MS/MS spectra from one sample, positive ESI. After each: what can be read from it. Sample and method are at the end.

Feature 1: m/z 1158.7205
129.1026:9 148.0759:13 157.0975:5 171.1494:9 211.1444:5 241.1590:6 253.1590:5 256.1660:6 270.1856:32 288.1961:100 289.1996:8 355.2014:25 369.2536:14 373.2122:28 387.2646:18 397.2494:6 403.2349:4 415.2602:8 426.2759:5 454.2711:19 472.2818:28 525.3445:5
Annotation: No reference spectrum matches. No formula scored well. Small ions: 171.1494 C9H19N2O+, 157.0975 C7H13N2O2+, 129.1026 C6H13N2O+. Eluted at 2319 s.

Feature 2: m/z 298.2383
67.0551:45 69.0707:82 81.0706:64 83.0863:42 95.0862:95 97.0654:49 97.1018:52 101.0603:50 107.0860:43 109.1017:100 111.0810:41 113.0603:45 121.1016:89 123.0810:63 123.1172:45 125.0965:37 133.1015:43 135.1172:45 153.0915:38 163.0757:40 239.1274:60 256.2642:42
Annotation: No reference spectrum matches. No formula scored well. Small ions: 153.0915 C9H13O2+, 135.1172 C10H15+, 125.0965 C8H13O+, 123.1172 C9H15+, 123.0810 C8H11O+, 121.1016 C9H13+, 113.0603 C6H9O2+, 111.0810 C7H11O+, 109.1017 C8H13+, 107.0860 C8H11+, 101.0603 C5H9O2+, 97.1018 C7H13+, 97.0654 C6H9O+, 95.0862 C7H11+. Eluted at 2320 s.

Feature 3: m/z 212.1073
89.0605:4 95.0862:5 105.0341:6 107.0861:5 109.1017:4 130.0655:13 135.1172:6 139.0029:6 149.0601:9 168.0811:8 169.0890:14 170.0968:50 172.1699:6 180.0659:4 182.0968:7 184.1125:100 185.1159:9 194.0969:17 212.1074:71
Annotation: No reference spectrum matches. No formula scored well. Small ions: 170.0968 C12H12N+, 135.1172 C10H15+, 130.0655 C9H8N+. Eluted at 2320 s.

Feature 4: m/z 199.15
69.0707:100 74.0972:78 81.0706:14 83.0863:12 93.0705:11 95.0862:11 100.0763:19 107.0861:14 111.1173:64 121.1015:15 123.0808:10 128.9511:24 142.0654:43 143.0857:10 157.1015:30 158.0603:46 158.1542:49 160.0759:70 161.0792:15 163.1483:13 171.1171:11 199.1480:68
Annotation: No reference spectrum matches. No formula scored well. Small ions: 171.1171 C13H15+, 157.1015 C12H13+, 143.0857 C11H11+, 121.1015 C9H13+, 111.1173 C8H15+, 107.0861 C8H11+, 95.0862 C7H11+, 93.0705 C7H9+. Eluted at 2321 s.

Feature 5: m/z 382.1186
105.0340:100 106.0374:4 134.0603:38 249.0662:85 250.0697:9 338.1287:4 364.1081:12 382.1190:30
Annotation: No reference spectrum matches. No formula scored well. Eluted at 2321 s.

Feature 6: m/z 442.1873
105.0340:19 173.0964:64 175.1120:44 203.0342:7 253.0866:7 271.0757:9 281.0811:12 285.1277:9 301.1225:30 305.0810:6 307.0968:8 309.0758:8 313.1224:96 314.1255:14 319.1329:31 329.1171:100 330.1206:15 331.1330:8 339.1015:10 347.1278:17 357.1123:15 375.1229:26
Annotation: Likely metal adduct ion. Eluted at 2321 s.

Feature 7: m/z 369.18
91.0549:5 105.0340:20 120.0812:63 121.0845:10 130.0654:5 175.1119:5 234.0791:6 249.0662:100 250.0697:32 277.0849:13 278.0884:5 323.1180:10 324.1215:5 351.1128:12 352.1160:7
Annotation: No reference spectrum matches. No formula scored well. Small ions: 130.0654 C9H8N+, 120.0812 C8H10N+. Eluted at 2322 s.

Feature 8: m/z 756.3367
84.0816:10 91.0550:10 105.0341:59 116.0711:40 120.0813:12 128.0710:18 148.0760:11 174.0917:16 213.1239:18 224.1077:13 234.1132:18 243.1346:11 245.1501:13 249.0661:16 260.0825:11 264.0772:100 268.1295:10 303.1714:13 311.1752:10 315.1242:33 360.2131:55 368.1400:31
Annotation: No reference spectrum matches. No formula scored well. Small ions: 128.0710 C6H10NO2+, 120.0813 C8H10N+, 116.0711 C5H10NO2+. Eluted at 2322 s.

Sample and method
Species: Aspergillus terreus
Mass spectrometer: Q Exactive
Project: FAC-MS A terreus
Repository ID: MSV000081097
